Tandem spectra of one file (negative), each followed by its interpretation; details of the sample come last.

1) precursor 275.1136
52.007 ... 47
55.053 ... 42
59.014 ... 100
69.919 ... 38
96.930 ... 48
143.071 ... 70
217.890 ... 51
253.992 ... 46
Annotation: Ion formula C12H19O7-; adduct and structure open. This scan alone may not settle the call. Some main peaks are unassigned, so the spectrum may be mixed. The spectrum may be mixed. Eluted at 19.3 min. Energy setting: 30.

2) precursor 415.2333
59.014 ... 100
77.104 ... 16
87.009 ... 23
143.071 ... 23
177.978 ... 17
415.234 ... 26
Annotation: Ion formula probably C21H35O8-. Estimated probability 0.85. The spectrum may be mixed. Eluted at 19.3 min. Energy setting: 30.
Fragment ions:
- 415.234 = C21H35O8- precursor
- 143.071 = C7H11O3-
- 87.009 = C3H3O3-
- 59.014 = C2H3O2-

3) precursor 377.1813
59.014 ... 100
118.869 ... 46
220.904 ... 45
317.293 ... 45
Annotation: Ion formula probably C17H29O9-. Some main peaks are unassigned, so the spectrum may be mixed. The spectrum may be mixed. Eluted at 19.3 min. Energy setting: 30.

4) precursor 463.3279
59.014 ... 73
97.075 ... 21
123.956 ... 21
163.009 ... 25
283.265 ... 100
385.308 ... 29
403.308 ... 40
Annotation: Ion formula probably C24H47O8-. This ion alone may not settle the call. The spectrum may be mixed. Eluted at 19.3 min. Energy setting: 30.

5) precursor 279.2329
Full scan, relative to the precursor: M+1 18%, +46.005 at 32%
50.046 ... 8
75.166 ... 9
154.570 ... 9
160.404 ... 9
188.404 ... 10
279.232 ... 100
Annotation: Ion formula probably C18H31O2-. This ion alone may not settle the call. Eluted at 19.3 min. Energy setting: 30.

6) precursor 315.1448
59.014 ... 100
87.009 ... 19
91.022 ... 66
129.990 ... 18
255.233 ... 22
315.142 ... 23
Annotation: Ion formula probably C15H23O7-. This scan alone may not settle the call. Estimated probability 0.84. The spectrum may be mixed. Eluted at 19.3 min. Energy setting: 30.
Fragment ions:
- 315.142 = C15H23O7- precursor
- 129.990 = C4H2O5-•
- 87.009 = C3H3O3-
- 59.014 = C2H3O2-

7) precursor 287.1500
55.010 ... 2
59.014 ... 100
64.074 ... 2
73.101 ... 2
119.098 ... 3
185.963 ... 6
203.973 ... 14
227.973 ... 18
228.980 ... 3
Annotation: Ion formula probably C14H23O6-. Estimated probability 0.57. The spectrum may be mixed. Eluted at 19.3 min. Energy setting: 30.
Fragment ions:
- 59.014 = C2H3O2-

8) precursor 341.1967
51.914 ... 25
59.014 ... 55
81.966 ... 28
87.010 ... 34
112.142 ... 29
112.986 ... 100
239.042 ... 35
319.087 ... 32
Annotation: Ion formula probably C18H29O6-. This scan alone may not settle the call. Some main peaks are unassigned, so the spectrum may be mixed. The spectrum may be mixed. Eluted at 19.3 min. Energy setting: 30.

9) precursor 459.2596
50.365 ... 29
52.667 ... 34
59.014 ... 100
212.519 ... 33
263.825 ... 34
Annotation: Ion formula probably C23H39O9-. This scan alone may not settle the call. The spectrum may be mixed. Eluted at 19.3 min. Energy setting: 30.

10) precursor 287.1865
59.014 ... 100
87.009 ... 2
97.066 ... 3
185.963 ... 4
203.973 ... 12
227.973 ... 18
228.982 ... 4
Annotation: Ion formula probably C15H27O5-. This ion alone may not settle the call. Estimated probability 0.78. The spectrum may be mixed. Eluted at 19.3 min. Energy setting: 30.
Fragment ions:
- 59.014 = C2H3O2-

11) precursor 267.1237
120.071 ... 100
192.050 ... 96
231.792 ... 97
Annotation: Ion formula probably C14H19O5-. This ion alone may not settle the call. The spectrum may be mixed. Eluted at 19.3 min. Energy setting: 30.

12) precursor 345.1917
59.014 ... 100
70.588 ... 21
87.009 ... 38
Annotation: Ion formula C17H29O7-; adduct and structure open. Estimated probability 0.94. The spectrum may be mixed. Eluted at 19.3 min. Energy setting: 30.
Fragment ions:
- 87.009 = C3H3O3-
- 59.014 = C2H3O2-

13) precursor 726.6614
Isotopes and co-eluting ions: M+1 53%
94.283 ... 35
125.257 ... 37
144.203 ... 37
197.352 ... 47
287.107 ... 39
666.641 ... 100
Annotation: Ion formula probably C44H88NO6-. This scan alone may not settle the call. Some main peaks are unassigned, so the spectrum may be mixed. Eluted at 19.3 min. Energy setting: 30.

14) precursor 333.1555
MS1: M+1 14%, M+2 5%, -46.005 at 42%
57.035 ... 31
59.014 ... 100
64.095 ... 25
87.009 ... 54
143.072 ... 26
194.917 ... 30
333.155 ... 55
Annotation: Ion formula C15H25O8-; adduct and structure open. This scan alone may not settle the call. Estimated probability 0.90. Eluted at 19.3 min. Energy setting: 30.
Fragment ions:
- 333.155 = C15H25O8- precursor
- 87.009 = C3H3O3-
- 59.014 = C2H3O2-
- 57.035 = C3H5O-

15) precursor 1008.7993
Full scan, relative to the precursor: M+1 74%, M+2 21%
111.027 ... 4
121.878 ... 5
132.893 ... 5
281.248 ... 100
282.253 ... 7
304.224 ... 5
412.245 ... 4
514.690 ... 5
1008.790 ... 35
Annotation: Ion formula probably C59H111NO9P-. Estimated probability 0.69. Eluted at 19.3 min. Energy setting: 30.
Fragment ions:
- 1008.790 = C59H111NO9P- precursor
- 281.248 = C18H33O2-
Candidates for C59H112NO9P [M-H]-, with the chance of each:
- CCCCCCCCC=CCCCCCCCC(=O)OCC(COP(=O)(O)OCCNC(=O)CCCCCCCCCCCCCCCCC)OC(=O)CCCCCCCC=CCCCCCCCC 0.10
- CCCCCCCCC=CCCCCCCCCCCCCCCCC(=O)OC(COC(=O)CCCCC=CCCCCCCCCCCC)COP(=O)(O)OCCNC(=O)CCCCCCCCC 0.07
- CCCCCCC=CCCCCCCCCCC(=O)OCC(COP(=O)(O)OCCNC(=O)CCCCCCCCC)OC(=O)CCCCCCCCCCCCCCCC=CCCCCCCCC 0.05
- CCCCCCCCC=CCCCCCCCCCCCCCCCC(=O)OC(COC(=O)CCCCCCCC=CCCCCCCCC)COP(=O)(O)OCCNC(=O)CCCCCCCCC 0.04
- CCCCCCCCC=CCCCCCCCC(=O)NCCOP(=O)(O)OCC(COC(=O)CCCCC=CCCCCCCCCCCC)OC(=O)CCCCCCCCCCCCCCCCC 0.03
- other 0.71

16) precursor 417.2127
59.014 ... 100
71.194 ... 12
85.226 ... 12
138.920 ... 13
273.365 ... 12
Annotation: Ion formula C20H33O9-; adduct and structure open. This scan alone may not settle the call. Estimated probability 0.95. The spectrum may be mixed. Eluted at 19.3 min. Energy setting: 30.
Fragment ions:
- 59.014 = C2H3O2-

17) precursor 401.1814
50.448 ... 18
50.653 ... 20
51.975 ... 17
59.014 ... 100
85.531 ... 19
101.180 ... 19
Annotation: Ion formula C19H29O9-; adduct and structure open. This scan alone may not settle the call. Estimated probability 0.94. The spectrum may be mixed. Eluted at 19.3 min. Energy setting: 30.
Fragment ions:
- 59.014 = C2H3O2-

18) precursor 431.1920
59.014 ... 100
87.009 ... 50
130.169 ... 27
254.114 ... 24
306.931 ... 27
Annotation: Ion formula probably C20H31O10-. Estimated probability 0.77. The spectrum may be mixed. Eluted at 19.3 min. Energy setting: 30.
Fragment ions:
- 87.009 = C3H3O3-
- 59.014 = C2H3O2-

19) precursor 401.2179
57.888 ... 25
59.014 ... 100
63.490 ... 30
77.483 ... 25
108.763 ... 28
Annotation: Ion formula C20H33O8-; adduct and structure open. This scan alone may not settle the call. Some main peaks are unassigned, so the spectrum may be mixed. The spectrum may be mixed. Eluted at 19.3 min. Energy setting: 30.

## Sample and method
Species: Caenorhabditis elegans
MS platform: Thermo Orbitrap ID-X Tribrid
Study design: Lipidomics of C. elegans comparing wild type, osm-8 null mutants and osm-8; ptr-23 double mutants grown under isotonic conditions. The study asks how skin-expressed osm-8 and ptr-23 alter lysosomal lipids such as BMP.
Run details: genotype: osm-8(dr170) ptr-23(dr180) double mutant; method: negative mode lipidomics, C18; medium: NGM plates with OP50, 51 mM NaCl; material: whole worms (day 1 adults); time: day 1 adult
Study: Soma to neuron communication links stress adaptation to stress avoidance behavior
